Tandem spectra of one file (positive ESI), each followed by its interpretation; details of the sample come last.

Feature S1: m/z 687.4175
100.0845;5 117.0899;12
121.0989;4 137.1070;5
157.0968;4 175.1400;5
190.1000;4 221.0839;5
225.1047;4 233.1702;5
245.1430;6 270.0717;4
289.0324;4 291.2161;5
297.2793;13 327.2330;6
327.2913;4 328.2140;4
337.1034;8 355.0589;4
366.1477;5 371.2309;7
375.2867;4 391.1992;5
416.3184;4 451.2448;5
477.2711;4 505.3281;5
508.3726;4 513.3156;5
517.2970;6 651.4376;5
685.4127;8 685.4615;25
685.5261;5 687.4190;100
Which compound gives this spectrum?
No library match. No confident formula. Small ions: 157.0968 C7H13N2O2+, 137.1070 C8H13N2+. It comes off at 9.0 min.

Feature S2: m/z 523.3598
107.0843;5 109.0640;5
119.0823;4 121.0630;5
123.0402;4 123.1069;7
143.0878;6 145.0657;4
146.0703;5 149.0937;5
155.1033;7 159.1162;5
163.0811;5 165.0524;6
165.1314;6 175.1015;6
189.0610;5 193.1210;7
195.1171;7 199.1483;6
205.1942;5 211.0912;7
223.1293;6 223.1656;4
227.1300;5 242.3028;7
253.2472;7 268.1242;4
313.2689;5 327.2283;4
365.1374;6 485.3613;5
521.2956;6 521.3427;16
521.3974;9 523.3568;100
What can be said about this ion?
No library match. No confident formula. Small ions: 159.1162 C12H15+, 146.0703 C8H8N3+. It comes off at 9.1 min.

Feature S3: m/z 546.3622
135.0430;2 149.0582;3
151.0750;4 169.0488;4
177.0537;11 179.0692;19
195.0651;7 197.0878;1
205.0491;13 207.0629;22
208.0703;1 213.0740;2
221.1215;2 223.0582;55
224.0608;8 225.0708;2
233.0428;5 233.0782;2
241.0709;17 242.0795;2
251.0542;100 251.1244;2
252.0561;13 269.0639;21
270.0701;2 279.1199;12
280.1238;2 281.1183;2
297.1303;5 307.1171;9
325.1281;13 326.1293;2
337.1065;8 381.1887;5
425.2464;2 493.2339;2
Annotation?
C28H52NO9+; most likely C28H48O9 as [M+NH4]+. No structure assigned. (p = 0.86). It comes off at 8.7 min.
Peak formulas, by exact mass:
- 169.0488 C8H9O4+
- 177.0537 C10H9O3+
- 179.0692 C10H11O3+
- 195.0651 C10H11O4+
- 205.0491 C11H9O4+
- 233.0428 C12H9O5+
- 241.0709 C11H13O6+
- 251.0542 C12H11O6+
- 269.0639 C12H13O7+

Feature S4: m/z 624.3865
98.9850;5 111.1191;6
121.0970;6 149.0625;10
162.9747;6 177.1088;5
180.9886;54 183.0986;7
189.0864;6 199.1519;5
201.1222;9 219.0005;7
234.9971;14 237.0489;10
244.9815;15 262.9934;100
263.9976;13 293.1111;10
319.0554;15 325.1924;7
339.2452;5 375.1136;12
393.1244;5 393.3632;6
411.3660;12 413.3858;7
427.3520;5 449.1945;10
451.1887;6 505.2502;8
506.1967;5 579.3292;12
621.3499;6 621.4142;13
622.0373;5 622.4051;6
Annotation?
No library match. No confident formula. Mass differences fit C2H7N to 579.3292. Small ions: 121.0970 C4H13N2O2+. It comes off at 8.6 min.

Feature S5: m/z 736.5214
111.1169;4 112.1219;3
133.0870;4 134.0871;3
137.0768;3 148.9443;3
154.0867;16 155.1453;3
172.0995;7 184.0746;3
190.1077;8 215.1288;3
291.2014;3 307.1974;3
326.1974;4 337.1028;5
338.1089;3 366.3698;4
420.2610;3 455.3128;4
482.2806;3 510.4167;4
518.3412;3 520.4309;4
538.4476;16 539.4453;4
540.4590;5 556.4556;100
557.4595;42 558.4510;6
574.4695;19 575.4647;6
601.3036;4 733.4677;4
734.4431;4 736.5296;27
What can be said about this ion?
C38H74NO12+; most likely C38H73NO12 as [M+H]+. No structure assigned. (p = 0.77). It comes off at 8.6 min.
Peak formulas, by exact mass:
- 154.0867 C8H12NO2+
- 190.1077 C8H16NO4+
- 538.4476 C32H60NO5+
- 540.4590 C32H62NO5+
- 556.4556 C32H62NO6+
- 558.4510 C35H60NO4+
- 575.4647 C36H63O5+
Possible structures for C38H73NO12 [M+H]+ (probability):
- CCCCCCCCCCCCCCCCCCCCCCC(O)C(=O)NC(COC1OC(CO)C(O)C(O)C1O)C(O)C(O)CCCC(=O)O (in silico), p=0.13
- other, p=0.87

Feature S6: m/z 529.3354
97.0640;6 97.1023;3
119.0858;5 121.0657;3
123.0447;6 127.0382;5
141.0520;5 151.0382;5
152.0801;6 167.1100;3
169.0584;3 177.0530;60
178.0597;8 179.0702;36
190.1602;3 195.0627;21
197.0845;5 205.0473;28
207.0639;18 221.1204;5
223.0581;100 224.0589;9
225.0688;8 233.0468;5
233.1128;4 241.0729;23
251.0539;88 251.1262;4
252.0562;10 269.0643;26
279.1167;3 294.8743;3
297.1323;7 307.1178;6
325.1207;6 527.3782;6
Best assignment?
Best ion formula, uncertain: C28H49O9+. Another ion of the same compound would help confirm this. It comes off at 8.8 min.

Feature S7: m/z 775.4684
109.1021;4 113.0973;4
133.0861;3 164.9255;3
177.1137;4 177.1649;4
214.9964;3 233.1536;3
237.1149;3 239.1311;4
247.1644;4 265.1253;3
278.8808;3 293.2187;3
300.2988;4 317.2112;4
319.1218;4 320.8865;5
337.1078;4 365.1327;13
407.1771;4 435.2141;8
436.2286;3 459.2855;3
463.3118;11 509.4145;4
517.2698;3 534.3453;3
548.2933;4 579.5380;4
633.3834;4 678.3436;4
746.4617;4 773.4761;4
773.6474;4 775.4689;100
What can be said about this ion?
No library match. No confident formula. Small ions: 133.0861 C6H13O3+. It comes off at 8.6 min.

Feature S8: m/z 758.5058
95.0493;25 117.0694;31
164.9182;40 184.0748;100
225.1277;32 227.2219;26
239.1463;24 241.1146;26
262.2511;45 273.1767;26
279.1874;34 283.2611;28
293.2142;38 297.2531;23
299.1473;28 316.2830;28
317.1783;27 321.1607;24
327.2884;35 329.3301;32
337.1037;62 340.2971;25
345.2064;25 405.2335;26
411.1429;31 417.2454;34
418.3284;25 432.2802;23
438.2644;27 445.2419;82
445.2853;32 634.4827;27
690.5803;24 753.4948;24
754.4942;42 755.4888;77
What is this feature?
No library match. No confident formula. Small ions: 117.0694 C9H9+, 95.0493 C6H7O+. It comes off at 8.7 min.

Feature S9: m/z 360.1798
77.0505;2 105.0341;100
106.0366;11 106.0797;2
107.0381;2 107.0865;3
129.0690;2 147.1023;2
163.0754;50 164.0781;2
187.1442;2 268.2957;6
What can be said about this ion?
Best ion formula, uncertain: C20H26NO5+. (p = 0.63). It comes off at 8.6 min.
Peak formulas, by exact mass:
- 105.0341 C7H5O+
- 163.0754 C10H11O2+
Possible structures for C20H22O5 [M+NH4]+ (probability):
- Di(propylene glycol) dibenzoate, CC(COCC(C)OC(=O)c1ccccc1)OC(=O)c1ccccc1, p=0.29
- 2-(2-benzoyloxypropoxy)propyl benzoate, CC(COC(=O)c1ccccc1)OCC(C)OC(=O)c1ccccc1, p=0.19
- 2-(1-benzoyloxypropan-2-yloxy)propyl benzoate, CC(COC(=O)c1ccccc1)OC(C)COC(=O)c1ccccc1, p=0.06
- 3-(3-benzoyloxypropoxy)propyl benzoate, O=C(OCCCOCCCOC(=O)c1ccccc1)c1ccccc1, p=0.04
- other, p=0.42

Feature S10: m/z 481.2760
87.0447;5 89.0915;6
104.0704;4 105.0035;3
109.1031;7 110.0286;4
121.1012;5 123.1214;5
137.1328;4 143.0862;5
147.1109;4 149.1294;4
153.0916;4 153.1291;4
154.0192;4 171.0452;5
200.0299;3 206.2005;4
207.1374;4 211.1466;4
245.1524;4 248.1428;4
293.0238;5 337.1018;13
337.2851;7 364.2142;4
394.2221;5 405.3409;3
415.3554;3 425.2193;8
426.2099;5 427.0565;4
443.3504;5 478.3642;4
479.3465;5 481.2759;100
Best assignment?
The ion is C24H42NaO8+. Another ion of the same compound would help confirm this. It comes off at 8.6 min.

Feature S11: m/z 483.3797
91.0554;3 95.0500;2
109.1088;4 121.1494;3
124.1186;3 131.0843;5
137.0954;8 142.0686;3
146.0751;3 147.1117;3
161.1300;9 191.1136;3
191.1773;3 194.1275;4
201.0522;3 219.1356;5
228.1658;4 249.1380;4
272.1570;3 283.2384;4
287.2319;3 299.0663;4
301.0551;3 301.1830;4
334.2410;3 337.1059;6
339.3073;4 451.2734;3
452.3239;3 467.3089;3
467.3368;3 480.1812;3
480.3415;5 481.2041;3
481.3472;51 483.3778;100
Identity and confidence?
Best ion formula, uncertain: C30H52NaO3+. A better scan would help confirm this. It comes off at 9.0 min.

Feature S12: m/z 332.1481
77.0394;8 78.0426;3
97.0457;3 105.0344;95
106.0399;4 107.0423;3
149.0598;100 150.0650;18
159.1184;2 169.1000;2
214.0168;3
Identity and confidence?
The ion is C18H22NO5+. Another ion of the same compound would help confirm this. It comes off at 8.7 min.

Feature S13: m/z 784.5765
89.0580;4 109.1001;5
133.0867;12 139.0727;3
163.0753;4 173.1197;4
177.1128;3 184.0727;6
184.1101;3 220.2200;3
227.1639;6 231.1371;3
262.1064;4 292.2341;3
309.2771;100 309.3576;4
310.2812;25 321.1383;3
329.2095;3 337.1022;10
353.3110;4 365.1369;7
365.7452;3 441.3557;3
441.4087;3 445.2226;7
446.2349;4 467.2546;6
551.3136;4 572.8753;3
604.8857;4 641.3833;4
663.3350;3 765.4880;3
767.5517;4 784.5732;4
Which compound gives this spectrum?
C40H82NO13+; most likely C40H78O13 as [M+NH4]+. No structure assigned. A better scan would help confirm this. (p = 0.75). It comes off at 8.7 min.
Peak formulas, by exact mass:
- 109.1001 C8H13+
- 227.1639 C13H23O3+
- 262.1064 C14H16NO4+
- 309.2771 C20H37O2+
- 784.5732 precursor
Possible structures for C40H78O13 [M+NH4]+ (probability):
- CCCCCCCCC=CCCCCCCCC(=O)OCCOCCOCCOCCOCCOCCOCCOCCOCCOCCOCCO (in silico), p=0.13
- other, p=0.87

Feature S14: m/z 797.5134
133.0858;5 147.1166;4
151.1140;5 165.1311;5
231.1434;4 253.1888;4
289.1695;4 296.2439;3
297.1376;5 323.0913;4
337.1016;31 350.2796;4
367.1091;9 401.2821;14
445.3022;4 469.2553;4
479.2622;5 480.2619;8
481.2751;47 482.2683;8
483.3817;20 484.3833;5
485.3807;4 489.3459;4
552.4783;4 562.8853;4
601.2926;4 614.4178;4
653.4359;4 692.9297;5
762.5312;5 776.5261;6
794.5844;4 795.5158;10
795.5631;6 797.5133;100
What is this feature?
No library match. No confident formula. Small ions: 147.1166 C11H15+, 133.0858 C6H13O3+. It comes off at 8.7 min.

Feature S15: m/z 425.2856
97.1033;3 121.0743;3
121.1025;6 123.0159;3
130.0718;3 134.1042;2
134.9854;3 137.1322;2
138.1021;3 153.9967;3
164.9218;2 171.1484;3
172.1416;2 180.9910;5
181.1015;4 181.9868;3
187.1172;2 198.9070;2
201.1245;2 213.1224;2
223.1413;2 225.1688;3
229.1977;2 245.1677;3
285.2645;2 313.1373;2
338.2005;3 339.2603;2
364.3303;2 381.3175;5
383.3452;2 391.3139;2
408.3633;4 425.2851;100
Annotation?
Best ion formula, uncertain: C22H42NaO6+. A better scan would help confirm this. It comes off at 8.5 min.

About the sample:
Organism: Homo sapiens
MS platform: maXis
Study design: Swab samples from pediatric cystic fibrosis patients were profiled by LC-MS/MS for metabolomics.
Method: maXis LC-MS/MS
Clinical group: pediatric cystic fibrosis
Project: Pediatric CF samples
Tags: Cystic fibrosis, pediatric
MassIVE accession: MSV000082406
